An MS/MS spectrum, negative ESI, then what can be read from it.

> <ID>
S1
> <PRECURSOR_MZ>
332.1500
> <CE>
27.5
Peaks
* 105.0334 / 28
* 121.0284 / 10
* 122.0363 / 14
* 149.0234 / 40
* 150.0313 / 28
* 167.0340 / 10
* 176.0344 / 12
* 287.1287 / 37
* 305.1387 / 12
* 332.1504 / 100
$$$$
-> Tentative composition C18H22NO5-.

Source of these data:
Source given for the study: Citrus trifoliata
Mass spectrometer: Q Exactive
Title: Reference metabolome of Citrus trifoliata, several tissues, redundant spectra removed
